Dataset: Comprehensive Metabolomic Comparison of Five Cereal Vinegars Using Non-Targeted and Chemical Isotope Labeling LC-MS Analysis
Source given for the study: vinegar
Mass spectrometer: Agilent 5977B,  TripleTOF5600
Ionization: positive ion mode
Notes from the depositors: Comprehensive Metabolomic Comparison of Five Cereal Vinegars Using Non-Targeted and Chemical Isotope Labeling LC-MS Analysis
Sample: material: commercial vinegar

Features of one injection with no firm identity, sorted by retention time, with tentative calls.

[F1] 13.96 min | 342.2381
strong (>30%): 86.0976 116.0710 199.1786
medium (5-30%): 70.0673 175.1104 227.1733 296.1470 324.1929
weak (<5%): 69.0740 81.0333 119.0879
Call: By mass alone: 116.0710 C5H10NO2+, 86.0976 C5H12N+. No confident formula. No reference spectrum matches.

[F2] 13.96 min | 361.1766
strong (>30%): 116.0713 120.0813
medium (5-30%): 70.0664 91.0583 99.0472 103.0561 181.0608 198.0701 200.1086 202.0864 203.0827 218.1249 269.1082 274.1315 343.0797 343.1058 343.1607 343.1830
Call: Likely formula C19H24N2O5 ([M+H]+, ion C19H25N2O5+). Likely class: Carboxylic acids and derivatives.
Assigned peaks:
  70.0664 = C4H8N+
  116.0713 = C5H10NO2+
  120.0813 = C8H10N+
  181.0608 = C8H9N2O3+
  200.1086 = C13H14NO+
  202.0864 = C12H12NO2+
  203.0827 = C11H11N2O2+
  274.1315 = C15H18N2O3+•

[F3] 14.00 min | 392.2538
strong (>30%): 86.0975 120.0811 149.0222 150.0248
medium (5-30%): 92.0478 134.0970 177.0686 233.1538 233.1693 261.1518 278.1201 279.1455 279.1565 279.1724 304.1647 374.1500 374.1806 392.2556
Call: By mass alone: 134.0970 C9H12N+, 120.0811 C8H10N+, 86.0975 C5H12N+. No confident formula. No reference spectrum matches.

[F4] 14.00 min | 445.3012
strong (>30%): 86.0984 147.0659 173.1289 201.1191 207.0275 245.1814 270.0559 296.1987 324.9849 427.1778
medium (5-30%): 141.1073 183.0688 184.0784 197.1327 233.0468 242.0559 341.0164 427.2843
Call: Tentative composition C21H41N4O6+.

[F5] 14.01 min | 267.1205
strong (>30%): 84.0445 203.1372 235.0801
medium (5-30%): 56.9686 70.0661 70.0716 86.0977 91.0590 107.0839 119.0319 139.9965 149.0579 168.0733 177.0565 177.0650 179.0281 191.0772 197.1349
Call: By mass alone: 84.0445 C4H6NO+, 70.0661 C4H8N+. No confident formula. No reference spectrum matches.

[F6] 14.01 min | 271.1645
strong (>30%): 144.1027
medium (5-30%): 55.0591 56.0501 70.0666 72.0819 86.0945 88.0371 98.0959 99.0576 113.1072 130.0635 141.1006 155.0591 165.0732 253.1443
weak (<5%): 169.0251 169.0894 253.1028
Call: Likely formula C13H22N2O4 ([M+H]+, ion C13H23N2O4+). Likely class: Carboxylic acids and derivatives.
Assigned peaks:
  56.0501 = C3H6N+
  72.0819 = C4H10N+
  98.0959 = C6H12N+
  113.1072 = C6H13N2+
  144.1027 = C7H14NO2+

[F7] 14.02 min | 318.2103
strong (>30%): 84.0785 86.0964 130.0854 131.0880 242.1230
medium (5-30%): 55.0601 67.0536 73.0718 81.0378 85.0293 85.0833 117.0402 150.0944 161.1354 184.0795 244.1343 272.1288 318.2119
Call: By mass alone: 86.0964 C5H12N+, 85.0293 C4H5O2+. No confident formula. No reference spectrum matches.

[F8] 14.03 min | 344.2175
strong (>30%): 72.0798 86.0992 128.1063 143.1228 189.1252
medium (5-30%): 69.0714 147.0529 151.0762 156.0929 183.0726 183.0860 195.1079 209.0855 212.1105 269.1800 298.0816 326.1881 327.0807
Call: Tentative composition C16H30N3O5+.

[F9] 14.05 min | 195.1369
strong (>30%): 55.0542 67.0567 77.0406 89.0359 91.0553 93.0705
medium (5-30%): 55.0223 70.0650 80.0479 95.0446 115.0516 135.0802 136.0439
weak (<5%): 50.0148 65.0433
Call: By mass alone: 93.0705 C7H9+, 55.0542 C4H7+. No confident formula. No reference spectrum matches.

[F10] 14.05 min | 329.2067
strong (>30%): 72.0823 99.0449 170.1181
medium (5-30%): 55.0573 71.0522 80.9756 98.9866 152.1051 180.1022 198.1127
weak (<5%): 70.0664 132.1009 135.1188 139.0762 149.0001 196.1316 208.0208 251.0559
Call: Likely formula C16H28N2O5 ([M+H]+, ion C16H29N2O5+).

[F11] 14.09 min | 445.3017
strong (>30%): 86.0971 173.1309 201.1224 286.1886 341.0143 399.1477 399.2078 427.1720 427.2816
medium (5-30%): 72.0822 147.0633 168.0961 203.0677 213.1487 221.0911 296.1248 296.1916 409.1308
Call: Tentative composition C21H41N4O6+. A better scan would help confirm this.

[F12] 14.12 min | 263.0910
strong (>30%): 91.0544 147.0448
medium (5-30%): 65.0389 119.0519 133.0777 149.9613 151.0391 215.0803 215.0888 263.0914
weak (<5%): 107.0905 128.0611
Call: Precursor loses CH4S to 215.0888. By mass alone: 91.0544 C7H7+, 65.0389 C5H5+. No confident formula. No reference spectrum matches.

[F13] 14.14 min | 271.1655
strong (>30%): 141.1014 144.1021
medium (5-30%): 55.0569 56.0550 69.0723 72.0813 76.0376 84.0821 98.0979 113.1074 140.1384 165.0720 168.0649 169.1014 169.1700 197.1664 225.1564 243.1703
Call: Likely formula C13H22N2O4 ([M+H]+, ion C13H23N2O4+). Likely class: Carboxylic acids and derivatives. A better scan would help confirm this.
Assigned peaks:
  72.0813 = C4H10N+
  84.0821 = C5H10N+
  113.1074 = C6H13N2+
  144.1021 = C7H14NO2+
  168.0649 = C8H10NO3+
  169.1700 = C10H21N2+
  197.1664 = C11H21N2O+ loss of C2H2O3
  243.1703 = C12H23N2O3+ loss of CO

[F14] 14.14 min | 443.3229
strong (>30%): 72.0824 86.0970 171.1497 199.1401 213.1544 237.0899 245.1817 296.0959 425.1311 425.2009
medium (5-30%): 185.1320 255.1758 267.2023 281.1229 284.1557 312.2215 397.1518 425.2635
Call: Tentative composition C22H43N4O5+.

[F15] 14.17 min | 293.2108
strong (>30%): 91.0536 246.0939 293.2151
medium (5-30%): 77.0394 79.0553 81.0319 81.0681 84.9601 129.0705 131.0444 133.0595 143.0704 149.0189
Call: By mass alone: 79.0553 C6H7+, 77.0394 C6H5+. No confident formula. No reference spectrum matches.

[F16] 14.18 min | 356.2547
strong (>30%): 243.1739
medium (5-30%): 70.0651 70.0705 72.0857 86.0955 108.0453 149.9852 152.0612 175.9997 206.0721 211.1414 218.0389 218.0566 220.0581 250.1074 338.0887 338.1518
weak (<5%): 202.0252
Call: Likely formula C18H33N3O4 ([M+H]+, ion C18H34N3O4+). A better scan would help confirm this.
Assigned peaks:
  70.0651 = C4H8N+
  86.0955 = C5H12N+
  108.0453 = C6H6NO+
  243.1739 = C17H23O+

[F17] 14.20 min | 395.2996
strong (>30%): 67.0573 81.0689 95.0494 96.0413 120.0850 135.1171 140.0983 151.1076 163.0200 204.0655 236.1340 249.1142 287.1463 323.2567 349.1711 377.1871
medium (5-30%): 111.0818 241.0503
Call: By mass alone: 151.1076 C5H15N2O3+, 135.1171 C10H15+, 111.0818 C7H11O+. No confident formula. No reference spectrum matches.

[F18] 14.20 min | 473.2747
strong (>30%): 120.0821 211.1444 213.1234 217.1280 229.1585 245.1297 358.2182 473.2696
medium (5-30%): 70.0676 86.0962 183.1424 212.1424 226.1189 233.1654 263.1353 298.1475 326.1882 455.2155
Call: By mass alone: 120.0821 C8H10N+, 86.0962 C5H12N+. No confident formula. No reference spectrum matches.

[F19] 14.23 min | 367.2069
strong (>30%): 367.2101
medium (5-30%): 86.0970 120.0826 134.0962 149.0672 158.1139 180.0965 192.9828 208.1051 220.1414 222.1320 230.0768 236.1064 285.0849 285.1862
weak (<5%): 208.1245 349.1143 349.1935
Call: By mass alone: 134.0962 C9H12N+, 86.0970 C5H12N+. No confident formula. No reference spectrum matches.

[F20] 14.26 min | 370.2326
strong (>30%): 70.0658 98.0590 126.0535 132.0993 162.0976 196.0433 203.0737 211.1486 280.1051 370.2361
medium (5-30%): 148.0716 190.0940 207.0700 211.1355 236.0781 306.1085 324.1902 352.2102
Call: Precursor loses C2H6O to 324.1902. By mass alone: 70.0658 C4H8N+. No confident formula. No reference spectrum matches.

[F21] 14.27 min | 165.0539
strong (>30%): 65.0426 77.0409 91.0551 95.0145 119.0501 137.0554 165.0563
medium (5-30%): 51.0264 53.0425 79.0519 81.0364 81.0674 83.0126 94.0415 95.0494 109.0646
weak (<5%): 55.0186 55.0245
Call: The ion is C9H9O3+.

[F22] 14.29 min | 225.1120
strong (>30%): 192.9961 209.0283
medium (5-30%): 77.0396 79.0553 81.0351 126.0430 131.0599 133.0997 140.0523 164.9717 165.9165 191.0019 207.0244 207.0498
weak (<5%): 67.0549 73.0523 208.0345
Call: By mass alone: 79.0553 C6H7+, 77.0396 C6H5+. No confident formula. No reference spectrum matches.

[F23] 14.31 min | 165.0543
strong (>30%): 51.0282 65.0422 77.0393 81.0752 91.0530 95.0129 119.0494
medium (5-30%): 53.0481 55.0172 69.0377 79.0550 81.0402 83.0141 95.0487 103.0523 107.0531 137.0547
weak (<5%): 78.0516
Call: The ion is C9H9O3+.

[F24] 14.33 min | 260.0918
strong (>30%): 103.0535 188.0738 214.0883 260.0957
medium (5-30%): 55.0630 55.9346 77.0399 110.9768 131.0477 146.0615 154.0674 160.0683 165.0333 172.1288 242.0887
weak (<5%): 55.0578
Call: Precursor loses CH2O2 to 214.0883. By mass alone: 77.0399 C6H5+. Formula candidates: C9H19NNaO4S+ 0.08. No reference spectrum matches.

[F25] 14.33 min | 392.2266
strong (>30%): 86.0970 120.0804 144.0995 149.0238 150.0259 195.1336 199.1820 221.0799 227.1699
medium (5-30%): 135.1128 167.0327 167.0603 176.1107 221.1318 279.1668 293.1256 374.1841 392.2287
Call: By mass alone: 135.1128 C5H15N2O2+, 86.0970 C5H12N+. No confident formula. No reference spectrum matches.
